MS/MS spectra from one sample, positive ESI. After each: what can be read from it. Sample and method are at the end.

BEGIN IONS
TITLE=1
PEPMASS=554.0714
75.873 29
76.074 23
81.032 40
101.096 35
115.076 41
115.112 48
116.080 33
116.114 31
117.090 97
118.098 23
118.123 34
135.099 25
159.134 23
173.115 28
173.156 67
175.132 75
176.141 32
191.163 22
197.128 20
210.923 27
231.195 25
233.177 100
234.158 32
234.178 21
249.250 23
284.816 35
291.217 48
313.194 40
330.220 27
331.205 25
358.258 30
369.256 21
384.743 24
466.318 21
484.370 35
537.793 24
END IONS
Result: Small ions: 118.123 C6H16NO+, 118.098 C4H12N3O+, 76.074 C3H10NO+. Formula: undetermined. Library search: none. RT = 8.7 min

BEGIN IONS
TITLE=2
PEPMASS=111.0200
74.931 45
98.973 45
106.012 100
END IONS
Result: Tentative composition C2H8O3P+. A better scan would help confirm this. Some main peaks are unassigned, so the spectrum may be mixed. RT = 6.6 min

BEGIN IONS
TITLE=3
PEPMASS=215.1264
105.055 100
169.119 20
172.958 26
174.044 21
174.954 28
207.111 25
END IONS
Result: Formula candidates: C11H19O4+ (29% of fragment height). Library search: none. RT = 4.7 min

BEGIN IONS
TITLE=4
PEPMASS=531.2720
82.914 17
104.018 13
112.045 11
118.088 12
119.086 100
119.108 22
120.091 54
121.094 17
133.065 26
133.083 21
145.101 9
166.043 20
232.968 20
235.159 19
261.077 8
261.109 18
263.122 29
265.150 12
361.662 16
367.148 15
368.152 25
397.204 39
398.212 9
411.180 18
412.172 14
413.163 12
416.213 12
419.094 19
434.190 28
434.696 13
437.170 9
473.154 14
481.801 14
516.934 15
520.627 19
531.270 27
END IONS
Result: Small ions: 119.108 C6H15O2+, 118.088 C5H12NO2+. Formula: undetermined. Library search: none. RT = 5.2 min

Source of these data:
Organism listed for the study: Homo sapiens
Mass spectrometer: maXis
Method: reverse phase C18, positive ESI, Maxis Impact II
Time: Week 8
Material: shirt swab
Title: Lululemon clothes study
Keywords: clothes, beauty
Accession: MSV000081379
